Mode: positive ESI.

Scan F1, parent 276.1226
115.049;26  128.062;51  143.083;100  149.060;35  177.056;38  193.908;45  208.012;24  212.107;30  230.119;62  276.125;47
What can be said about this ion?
Best ion formula, uncertain: C15H18NO4+. Some main peaks are unassigned, so the spectrum may be mixed. tR 15.0 min.

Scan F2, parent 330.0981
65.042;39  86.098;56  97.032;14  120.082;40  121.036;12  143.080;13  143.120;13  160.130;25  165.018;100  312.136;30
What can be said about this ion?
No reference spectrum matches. No formula scored well. By mass alone: 120.082 C8H10N+. Often a marker: 120.082 (phenylalanine immonium); isomers are possible. tR 15.0 min.

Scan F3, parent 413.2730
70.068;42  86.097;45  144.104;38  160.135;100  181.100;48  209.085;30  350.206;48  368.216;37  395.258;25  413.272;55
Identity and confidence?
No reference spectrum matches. No formula scored well. Mass differences fit C2H7N to 368.216. By mass alone: 86.097 C5H12N+. Often a marker: 86.097 (leucine or isoleucine immonium); isomers are possible. tR 15.0 min.

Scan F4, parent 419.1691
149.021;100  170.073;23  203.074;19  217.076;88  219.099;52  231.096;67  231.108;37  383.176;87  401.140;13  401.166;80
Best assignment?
Best ion formula, uncertain: C22H27O8+. A better scan would help confirm this. Some main peaks are unassigned, so the spectrum may be mixed. tR 15.0 min.

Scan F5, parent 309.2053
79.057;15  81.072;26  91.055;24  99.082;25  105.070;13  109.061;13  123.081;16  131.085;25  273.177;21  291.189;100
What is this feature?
Ion C18H29O4+, likely [M+H]+ of C18H28O4; structure open. Some main peaks are unassigned, so the spectrum may be mixed. tR 15.0 min.

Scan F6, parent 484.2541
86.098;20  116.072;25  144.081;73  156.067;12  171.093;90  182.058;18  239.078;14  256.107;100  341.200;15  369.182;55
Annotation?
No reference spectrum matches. No formula scored well. By mass alone: 144.081 C10H10N+, 116.072 C5H10NO2+. tR 15.0 min.

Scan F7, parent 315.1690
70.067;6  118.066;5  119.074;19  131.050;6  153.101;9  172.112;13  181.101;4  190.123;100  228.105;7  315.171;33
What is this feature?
Ion C18H23N2O3+, likely [M+H]+ of C18H22N2O3; structure open. (p = 0.81). tR 15.0 min.
Peaks:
118.066 C8H8N+
119.074 C8H9N+•
131.050 C9H7O+
172.112 C12H14N+
190.123 C12H16NO+
315.171 precursor

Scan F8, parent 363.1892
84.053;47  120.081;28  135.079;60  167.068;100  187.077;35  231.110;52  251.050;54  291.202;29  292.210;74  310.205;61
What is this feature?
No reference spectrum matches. No formula scored well. By mass alone: 120.081 C8H10N+. Often a marker: 120.081 (phenylalanine immonium); isomers are possible. tR 15.0 min.

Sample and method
Source given for the study: vinegar
MS platform: Agilent 5977B,  TripleTOF5600
Run details: material: commercial vinegar
Data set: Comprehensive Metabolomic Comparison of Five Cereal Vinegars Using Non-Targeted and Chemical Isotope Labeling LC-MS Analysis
